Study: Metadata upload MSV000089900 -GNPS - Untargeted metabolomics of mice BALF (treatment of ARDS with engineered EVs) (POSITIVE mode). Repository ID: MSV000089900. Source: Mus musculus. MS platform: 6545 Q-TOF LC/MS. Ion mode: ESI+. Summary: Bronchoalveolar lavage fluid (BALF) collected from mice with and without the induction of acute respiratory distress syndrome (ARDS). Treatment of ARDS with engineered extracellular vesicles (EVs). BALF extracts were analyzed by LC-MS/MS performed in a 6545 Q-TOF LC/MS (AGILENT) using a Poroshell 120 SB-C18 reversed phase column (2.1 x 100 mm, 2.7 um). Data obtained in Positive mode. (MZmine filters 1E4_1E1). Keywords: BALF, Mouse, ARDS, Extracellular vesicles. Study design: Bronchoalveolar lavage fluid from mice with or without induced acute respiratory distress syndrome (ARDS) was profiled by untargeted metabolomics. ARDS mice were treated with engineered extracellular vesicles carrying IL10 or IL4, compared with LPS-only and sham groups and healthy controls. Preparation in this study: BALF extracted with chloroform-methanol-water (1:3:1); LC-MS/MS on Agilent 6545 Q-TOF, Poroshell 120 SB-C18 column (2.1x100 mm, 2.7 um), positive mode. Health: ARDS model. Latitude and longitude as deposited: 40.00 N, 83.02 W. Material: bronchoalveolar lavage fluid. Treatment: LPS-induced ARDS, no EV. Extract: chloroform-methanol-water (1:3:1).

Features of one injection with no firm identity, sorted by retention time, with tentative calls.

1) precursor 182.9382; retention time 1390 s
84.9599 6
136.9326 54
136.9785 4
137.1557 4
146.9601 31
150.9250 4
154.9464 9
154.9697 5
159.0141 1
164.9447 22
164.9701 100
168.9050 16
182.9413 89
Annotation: Likely inorganic or metal-containing ion. Confidence 0.80.

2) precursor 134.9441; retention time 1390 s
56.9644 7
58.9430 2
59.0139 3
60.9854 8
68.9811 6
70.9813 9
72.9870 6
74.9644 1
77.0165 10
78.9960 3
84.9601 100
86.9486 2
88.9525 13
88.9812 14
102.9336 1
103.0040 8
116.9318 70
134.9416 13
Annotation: Likely inorganic or metal-containing ion. Confidence 0.80.

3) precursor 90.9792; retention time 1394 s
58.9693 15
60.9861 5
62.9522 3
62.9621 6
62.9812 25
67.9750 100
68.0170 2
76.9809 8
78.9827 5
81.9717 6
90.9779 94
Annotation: Likely inorganic or metal-containing ion. Confidence 0.80.

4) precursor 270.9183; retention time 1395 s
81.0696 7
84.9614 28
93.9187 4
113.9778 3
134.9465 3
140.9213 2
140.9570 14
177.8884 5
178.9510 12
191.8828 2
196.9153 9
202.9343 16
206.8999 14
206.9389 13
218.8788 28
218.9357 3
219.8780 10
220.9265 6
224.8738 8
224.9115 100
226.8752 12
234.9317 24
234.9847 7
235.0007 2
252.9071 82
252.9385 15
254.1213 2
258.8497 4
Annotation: Likely inorganic or metal-containing ion. Confidence 0.80.

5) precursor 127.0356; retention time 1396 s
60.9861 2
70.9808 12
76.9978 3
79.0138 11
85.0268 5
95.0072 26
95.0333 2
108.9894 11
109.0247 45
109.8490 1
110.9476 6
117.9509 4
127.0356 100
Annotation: Reads as magnesium adduct ion (MgC3H7N2O2+). This scan alone may not settle the call. Confidence 0.69.

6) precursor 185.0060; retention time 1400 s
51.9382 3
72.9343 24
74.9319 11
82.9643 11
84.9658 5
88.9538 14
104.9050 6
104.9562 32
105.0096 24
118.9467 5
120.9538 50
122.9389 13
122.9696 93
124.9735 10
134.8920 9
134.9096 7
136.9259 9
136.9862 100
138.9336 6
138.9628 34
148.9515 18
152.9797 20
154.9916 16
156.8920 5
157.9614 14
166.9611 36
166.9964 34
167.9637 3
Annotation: Likely inorganic or metal-containing ion. This scan alone may not settle the call. Confidence 0.78.

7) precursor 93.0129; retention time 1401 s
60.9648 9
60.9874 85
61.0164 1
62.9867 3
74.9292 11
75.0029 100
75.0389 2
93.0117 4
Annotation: Losses from the precursor: H2O to 75.0029, CH4O to 60.9874.

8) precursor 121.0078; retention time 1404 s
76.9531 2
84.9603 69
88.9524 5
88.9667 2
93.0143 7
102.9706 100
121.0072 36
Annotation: Likely inorganic or metal-containing ion. Confidence 0.80.

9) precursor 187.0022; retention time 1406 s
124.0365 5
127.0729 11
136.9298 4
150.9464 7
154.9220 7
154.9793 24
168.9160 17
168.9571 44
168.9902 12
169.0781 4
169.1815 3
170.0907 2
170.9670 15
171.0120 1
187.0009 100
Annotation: Likely inorganic or metal-containing ion. Confidence 0.65.

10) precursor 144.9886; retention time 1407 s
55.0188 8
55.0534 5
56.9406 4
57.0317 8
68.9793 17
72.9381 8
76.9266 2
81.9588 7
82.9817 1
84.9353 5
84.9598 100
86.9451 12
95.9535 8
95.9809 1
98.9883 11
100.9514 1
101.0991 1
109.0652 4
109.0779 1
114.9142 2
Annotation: Likely inorganic or metal-containing ion. Confidence 0.80.

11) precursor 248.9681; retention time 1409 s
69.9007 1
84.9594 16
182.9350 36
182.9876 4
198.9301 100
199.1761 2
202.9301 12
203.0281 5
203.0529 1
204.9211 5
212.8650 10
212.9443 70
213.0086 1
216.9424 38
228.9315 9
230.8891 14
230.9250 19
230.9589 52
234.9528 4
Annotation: Likely inorganic or metal-containing ion. Confidence 0.80.

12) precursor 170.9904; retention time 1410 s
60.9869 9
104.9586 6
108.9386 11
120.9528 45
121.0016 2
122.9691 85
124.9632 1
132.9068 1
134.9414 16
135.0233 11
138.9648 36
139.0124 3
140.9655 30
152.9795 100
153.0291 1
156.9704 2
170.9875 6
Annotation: Likely inorganic or metal-containing ion. Confidence 0.80.

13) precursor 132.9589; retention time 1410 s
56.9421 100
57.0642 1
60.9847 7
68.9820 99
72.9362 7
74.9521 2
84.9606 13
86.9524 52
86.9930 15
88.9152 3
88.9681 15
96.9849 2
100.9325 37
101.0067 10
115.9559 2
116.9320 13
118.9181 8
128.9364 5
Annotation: Likely inorganic or metal-containing ion. Confidence 0.80.

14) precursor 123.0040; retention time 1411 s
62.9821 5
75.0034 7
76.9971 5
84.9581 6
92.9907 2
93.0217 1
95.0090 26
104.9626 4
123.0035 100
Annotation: Losses from the precursor: CO to 95.0090, CH2O2 to 76.9971, C2H4O2 to 62.9821.

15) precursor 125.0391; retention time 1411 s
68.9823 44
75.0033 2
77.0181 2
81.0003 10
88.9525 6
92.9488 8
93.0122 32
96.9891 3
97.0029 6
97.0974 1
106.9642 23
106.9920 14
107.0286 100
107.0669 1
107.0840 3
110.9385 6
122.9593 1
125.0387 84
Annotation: Reads as aluminium adduct ion (AlC2H10O4+). Confidence 0.56.

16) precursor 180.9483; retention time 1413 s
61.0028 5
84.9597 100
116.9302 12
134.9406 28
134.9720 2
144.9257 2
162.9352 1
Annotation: Likely inorganic or metal-containing ion. Confidence 0.80.

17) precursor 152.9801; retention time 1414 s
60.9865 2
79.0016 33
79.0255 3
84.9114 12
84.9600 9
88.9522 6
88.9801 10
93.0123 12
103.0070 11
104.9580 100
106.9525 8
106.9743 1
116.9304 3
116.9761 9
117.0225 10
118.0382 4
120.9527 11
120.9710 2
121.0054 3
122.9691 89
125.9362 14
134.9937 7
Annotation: Likely inorganic or metal-containing ion. Confidence 0.80.

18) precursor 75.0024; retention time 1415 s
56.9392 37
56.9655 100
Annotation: Likely inorganic or metal-containing ion. This scan alone may not settle the call. Confidence 0.76.

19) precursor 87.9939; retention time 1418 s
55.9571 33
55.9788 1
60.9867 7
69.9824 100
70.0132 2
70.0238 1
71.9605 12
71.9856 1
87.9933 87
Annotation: Likely inorganic or metal-containing ion. Confidence 0.80.
